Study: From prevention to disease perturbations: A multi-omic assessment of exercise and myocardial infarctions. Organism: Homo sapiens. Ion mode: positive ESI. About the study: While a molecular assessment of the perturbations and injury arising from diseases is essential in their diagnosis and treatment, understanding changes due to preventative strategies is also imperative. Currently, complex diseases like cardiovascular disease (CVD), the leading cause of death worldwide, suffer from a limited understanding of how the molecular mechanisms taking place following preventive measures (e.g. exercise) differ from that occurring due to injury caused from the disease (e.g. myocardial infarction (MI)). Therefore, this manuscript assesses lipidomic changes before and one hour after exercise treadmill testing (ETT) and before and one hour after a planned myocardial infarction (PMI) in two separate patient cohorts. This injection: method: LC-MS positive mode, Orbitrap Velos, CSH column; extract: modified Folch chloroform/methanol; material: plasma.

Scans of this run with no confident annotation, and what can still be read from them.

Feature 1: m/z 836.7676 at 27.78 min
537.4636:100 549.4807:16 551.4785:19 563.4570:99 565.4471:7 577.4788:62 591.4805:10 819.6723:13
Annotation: Ion formula C52H102NO6+; adduct and structure open. This scan alone may not settle the call. Much of the strong signal is not assigned to this ion.

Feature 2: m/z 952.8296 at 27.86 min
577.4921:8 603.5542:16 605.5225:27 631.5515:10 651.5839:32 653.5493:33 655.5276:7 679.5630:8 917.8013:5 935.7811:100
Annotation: Ion formula probably C61H110NO6+. This scan alone may not settle the call.

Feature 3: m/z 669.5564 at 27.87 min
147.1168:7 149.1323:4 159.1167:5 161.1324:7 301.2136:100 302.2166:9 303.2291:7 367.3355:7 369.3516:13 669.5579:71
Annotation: A weak lead: CE 18:3, C45H74O2, [M+Na]+.
Peaks:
  m/z 669.5579 C45H74NaO2+ (precursor)
  m/z 369.3516 C27H45+
  m/z 367.3355 C27H43+
  m/z 303.2291 C18H32NaO2+
  m/z 301.2136 C18H30NaO2+
  m/z 161.1324 C12H17+
  m/z 159.1167 C12H15+
  m/z 149.1323 C11H17+
  m/z 147.1168 C11H15+

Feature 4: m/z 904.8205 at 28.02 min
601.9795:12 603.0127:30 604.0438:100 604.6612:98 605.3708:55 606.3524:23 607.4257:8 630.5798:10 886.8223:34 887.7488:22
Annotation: Ion formula probably C57H108NO6+. The selected precursor is its M+2 isotope peak.

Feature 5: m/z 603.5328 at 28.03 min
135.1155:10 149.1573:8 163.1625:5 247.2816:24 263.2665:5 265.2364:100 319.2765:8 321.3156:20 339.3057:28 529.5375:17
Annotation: Ion formula probably C39H71O4+.

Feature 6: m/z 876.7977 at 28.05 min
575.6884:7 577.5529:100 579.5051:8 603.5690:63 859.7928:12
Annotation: Ion formula probably C55H106NO6+.
Peaks:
  m/z 603.5690 C40H75O3+
  m/z 577.5529 C38H73O3+

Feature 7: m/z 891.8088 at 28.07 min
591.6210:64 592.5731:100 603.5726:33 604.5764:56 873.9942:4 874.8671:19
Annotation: Ion formula probably C55H107N2O6+. Another ion of the same compound would help confirm this.
Peaks:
  m/z 603.5726 C40H75O3+
  m/z 591.6210 C39H79N2O+

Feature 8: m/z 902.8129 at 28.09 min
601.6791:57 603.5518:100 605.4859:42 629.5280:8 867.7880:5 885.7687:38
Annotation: Ion formula probably C57H108NO6+.
